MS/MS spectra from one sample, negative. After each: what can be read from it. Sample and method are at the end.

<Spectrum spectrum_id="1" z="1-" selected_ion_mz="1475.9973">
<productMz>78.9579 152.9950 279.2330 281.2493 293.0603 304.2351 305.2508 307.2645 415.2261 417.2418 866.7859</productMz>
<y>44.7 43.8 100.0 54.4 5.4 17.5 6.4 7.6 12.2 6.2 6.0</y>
<ann>"" "C3H6O5P-" "C18H31O2-" "C18H33O2-" "" "" "" "C20H35O2-" "" "" ""</ann>
</Spectrum>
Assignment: Tentatively the lipid CL 74:8 (C83H146O17P2, [M-H]-). This scan alone may not settle the call. Confidence 0.69. Retention time: 8.7 min. CE 30.

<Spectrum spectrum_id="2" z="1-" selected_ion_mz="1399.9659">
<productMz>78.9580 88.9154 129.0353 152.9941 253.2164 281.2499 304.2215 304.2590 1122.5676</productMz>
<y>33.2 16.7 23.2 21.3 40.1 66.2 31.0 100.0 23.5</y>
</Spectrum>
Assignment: Ion formula probably C77H141O17P2-. This scan alone may not settle the call. Retention time: 8.7 min. CE 30.

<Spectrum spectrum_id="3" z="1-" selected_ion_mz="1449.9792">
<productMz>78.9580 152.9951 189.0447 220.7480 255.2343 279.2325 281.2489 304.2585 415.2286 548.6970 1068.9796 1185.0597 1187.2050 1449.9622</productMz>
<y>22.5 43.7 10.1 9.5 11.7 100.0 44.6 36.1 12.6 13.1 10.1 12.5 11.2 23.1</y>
<ann>"" "C3H6O5P-" "C4H15O4P2-" "" "" "C18H31O2-" "C18H33O2-" "" "C28H31O3-" "" "" "" "" ""</ann>
</Spectrum>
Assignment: Ion formula probably C81H143O17P2-. Confidence 0.54. Retention time: 8.7 min. CE 30.

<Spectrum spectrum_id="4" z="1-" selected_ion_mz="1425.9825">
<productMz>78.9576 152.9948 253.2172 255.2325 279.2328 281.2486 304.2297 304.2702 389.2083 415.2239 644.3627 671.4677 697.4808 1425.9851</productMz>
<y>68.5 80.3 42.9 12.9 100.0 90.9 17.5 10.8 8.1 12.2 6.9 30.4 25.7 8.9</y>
<ann>"" "C3H6O5P-" "C16H29O2-" "C16H31O2-" "C18H31O2-" "C18H33O2-" "" "" "C19H34O6P-" "C21H36O6P-" "" "" "" "C79H143O17P2- (precursor)"</ann>
</Spectrum>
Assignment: Ion formula probably C79H143O17P2-. This scan alone may not settle the call. Confidence 0.78. Retention time: 8.7 min. CE 30.

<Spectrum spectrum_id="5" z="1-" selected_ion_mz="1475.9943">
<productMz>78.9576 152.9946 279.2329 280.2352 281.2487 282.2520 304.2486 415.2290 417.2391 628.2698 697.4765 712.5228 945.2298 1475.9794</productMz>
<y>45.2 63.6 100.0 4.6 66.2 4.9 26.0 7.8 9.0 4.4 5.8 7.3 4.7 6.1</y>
<ann>"" "" "C18H31O2-" "" "C18H33O2-" "" "" "C28H31O3-" "C21H38O6P-" "" "" "" "" "C83H145O17P2- (precursor)"</ann>
</Spectrum>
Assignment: Tentatively the lipid CL 74:8 (C83H146O17P2, [M-H]-). This scan alone may not settle the call. Confidence 0.69. Retention time: 8.7 min. CE 30.

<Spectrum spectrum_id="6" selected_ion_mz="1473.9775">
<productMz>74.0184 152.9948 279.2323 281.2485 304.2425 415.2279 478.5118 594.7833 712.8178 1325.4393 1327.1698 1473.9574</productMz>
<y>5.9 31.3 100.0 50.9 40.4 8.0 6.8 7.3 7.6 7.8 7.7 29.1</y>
<ann>"" "" "C18H31O2-" "C18H33O2-" "" "C28H31O3-" "" "" "" "" "" ""</ann>
</Spectrum>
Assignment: Ion formula probably C83H143O17P2-. Confidence 0.64. Retention time: 8.8 min. CE 30.

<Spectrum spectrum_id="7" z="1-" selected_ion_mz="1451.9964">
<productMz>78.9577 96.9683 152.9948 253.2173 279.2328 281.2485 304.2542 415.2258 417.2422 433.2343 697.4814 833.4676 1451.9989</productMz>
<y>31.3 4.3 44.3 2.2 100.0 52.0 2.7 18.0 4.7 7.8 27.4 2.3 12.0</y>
<ann>"" "" "C3H6O5P-" "" "C18H31O2-" "C18H33O2-" "" "" "" "C21H38O7P-" "" "" "C81H145O17P2- (precursor)"</ann>
</Spectrum>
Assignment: Ion formula probably C81H145O17P2-. Confidence 0.66. Retention time: 8.8 min. CE 30.

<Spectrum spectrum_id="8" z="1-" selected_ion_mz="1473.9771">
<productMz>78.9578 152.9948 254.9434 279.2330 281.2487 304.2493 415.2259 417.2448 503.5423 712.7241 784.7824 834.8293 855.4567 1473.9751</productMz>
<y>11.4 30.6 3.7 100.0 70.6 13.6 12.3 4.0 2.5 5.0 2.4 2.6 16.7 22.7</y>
<ann>"" "" "" "C18H31O2-" "C18H33O2-" "" "" "" "" "" "" "" "" "C83H143O17P2- (precursor)"</ann>
</Spectrum>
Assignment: Ion formula probably C83H143O17P2-. Confidence 0.64. Retention time: 8.8 min. CE 30.

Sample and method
Organism or sample type: Homo sapiens
MS platform: Thermo Q Exactive HF hybrid Orbitrap
Time: 12 days
Genotype: wild type
Treatment: fatty acid supplementation
Material: iPSC-derived cardiomyocytes
Method: reversed phase C18, negative mode
Mass range: highmz
Title: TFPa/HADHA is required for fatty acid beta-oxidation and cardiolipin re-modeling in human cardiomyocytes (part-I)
